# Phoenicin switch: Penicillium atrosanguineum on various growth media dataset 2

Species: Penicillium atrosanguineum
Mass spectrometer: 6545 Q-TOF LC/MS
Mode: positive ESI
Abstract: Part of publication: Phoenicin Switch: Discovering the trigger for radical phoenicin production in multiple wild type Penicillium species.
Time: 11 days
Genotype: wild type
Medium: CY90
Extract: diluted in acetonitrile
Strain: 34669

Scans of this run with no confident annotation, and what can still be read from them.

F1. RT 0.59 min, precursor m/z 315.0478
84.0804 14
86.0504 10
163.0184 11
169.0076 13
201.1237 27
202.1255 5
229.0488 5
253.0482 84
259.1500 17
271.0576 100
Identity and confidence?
Neutral losses: CO2 to 271.0576. Fragments with one fitting formula: 84.0804 C5H10N+.

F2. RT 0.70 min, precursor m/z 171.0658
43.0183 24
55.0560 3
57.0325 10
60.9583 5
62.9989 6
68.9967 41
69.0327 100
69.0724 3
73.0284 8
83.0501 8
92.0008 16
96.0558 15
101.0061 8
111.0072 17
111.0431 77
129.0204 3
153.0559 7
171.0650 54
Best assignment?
Ion C8H11O4+, likely [M+H]+ of C8H10O4; structure open.
Ranked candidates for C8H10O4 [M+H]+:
[(1E,3E)-4-acetyloxybuta-1,3-dienyl] acetate, CC(=O)OC=CC=COC(C)=O (6%)
4-acetyloxybut-2-ynyl acetate, CC(=O)OCC#CCOC(C)=O (5%)
(5-methyl-2-methylidene-1,3-dioxol-4-yl)methyl acetate, C=C1OC(C)=C(COC(C)=O)O1 (4%)
(5-methylidene-2-oxooxan-4-yl) acetate, C=C1COC(=O)CC1OC(C)=O (4%)
none of these (81%)

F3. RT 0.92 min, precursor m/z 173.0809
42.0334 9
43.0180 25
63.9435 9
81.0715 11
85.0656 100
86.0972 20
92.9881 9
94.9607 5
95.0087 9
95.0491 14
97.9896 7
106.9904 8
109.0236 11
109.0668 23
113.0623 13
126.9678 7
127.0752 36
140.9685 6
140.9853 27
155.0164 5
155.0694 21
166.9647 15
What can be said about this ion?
Neutral losses: H2O to 155.0694, CH2O2 to 127.0752. Fragments with one fitting formula: 81.0715 C6H9+, 43.0180 C2H3O+, 42.0334 C2H4N+.

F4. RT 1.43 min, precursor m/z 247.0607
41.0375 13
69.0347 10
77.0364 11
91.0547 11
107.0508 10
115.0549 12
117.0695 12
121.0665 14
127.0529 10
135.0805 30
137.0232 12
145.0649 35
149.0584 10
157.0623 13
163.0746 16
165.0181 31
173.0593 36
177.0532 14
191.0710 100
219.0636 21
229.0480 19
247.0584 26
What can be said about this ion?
Ion formula C13H11O5+; adduct and structure open. A better scan would help confirm this.

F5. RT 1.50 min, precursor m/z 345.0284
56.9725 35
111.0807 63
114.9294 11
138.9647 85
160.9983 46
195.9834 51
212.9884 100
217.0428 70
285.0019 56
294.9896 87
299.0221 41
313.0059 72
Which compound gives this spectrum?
Neutral losses: CH2O2 to 299.0221, C5H8O4 to 212.9884.
